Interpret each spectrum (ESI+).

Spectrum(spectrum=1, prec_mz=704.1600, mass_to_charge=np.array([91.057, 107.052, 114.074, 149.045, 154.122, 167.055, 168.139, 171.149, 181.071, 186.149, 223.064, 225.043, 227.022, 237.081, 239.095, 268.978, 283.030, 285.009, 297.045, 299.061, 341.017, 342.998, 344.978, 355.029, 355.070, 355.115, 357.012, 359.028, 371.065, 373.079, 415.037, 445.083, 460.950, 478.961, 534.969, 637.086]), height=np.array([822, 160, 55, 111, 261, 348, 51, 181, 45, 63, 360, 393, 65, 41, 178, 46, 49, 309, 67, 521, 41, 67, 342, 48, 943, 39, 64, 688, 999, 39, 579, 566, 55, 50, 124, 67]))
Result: Reads as siloxane background ion. RT 11.6 min.

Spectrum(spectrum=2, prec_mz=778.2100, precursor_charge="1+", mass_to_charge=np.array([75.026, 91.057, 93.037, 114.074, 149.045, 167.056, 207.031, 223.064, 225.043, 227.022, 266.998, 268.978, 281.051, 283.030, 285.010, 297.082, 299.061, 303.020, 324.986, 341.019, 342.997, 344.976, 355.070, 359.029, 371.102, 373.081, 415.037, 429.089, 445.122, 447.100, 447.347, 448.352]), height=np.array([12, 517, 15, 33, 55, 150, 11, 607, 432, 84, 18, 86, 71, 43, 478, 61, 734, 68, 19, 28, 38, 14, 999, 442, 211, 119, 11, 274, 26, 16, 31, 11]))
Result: Reads as siloxane background ion. RT 11.6 min.

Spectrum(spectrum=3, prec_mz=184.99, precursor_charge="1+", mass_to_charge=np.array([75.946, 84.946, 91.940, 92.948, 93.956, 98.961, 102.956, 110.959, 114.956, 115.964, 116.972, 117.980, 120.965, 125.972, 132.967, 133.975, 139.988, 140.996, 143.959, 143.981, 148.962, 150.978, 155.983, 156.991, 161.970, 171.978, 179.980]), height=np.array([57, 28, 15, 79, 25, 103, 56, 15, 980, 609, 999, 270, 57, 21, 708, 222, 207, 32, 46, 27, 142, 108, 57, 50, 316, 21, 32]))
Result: Reads as inorganic or metal-containing ion. RT 11.6 min.

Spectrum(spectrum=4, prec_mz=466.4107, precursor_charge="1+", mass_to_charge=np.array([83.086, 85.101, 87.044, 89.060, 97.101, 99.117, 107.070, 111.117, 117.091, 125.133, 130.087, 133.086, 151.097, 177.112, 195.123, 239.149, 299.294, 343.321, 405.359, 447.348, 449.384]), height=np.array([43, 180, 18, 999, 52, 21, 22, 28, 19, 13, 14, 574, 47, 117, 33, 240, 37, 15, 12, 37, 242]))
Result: Fragments with one fitting formula: 133.086 C6H13O3+, 97.101 C7H13+, 89.060 C4H9O2+, 85.101 C6H13+. RT 11.6 min.

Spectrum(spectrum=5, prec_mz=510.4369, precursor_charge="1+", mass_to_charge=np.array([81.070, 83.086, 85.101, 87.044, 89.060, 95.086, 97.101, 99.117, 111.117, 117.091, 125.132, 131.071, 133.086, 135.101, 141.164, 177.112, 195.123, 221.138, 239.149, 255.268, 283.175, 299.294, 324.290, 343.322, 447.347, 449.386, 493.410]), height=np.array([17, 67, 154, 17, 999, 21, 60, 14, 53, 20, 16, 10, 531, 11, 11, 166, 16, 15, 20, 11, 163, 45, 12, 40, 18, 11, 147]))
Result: Fragments with one fitting formula: 133.086 C6H13O3+, 111.117 C8H15+, 97.101 C7H13+, 89.060 C4H9O2+, 85.101 C6H13+, 83.086 C6H11+. RT 11.6 min.

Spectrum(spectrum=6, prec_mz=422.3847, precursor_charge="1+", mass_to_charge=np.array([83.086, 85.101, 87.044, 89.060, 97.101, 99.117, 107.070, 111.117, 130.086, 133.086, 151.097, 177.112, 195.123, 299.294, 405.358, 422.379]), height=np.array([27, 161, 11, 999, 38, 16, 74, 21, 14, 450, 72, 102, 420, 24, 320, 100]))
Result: Fragments with one fitting formula: 151.097 C6H15O4+, 133.086 C6H13O3+, 107.070 C4H11O3+, 89.060 C4H9O2+, 85.101 C6H13+. RT 11.6 min.

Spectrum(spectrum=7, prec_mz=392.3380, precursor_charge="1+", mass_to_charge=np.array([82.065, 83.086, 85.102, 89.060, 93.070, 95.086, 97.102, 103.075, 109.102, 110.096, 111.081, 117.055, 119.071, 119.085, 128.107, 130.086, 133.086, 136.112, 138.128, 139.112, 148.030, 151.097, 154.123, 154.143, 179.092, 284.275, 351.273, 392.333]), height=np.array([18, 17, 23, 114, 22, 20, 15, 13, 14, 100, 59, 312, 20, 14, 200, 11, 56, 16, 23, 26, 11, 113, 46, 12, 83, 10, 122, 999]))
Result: Fragments with one fitting formula: 154.123 C9H16NO+, 151.097 C6H15O4+, 139.112 C9H15O+, 138.128 C9H16N+, 136.112 C9H14N+, 133.086 C6H13O3+, 128.107 C7H14NO+, 119.071 C5H11O3+, 117.055 C5H9O3+, 111.081 C7H11O+, 110.096 C7H12N+, 95.086 C7H11+, 93.070 C7H9+, 89.060 C4H9O2+, 85.102 C6H13+, 83.086 C6H11+, 82.065 C5H8N+. RT 11.6 min.

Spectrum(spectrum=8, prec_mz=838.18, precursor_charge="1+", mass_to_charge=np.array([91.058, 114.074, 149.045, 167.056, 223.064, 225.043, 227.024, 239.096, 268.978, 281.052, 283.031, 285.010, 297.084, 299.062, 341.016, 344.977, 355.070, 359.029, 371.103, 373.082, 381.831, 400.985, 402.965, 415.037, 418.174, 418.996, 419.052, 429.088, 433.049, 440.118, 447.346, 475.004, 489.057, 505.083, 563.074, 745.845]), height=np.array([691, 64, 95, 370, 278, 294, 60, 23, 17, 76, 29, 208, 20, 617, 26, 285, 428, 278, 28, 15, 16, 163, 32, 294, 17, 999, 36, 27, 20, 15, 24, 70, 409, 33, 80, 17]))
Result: Reads as siloxane background ion. RT 11.6 min.

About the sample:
Source given for the study: environmental samples
Mass spectrometer: Q Exactive
Run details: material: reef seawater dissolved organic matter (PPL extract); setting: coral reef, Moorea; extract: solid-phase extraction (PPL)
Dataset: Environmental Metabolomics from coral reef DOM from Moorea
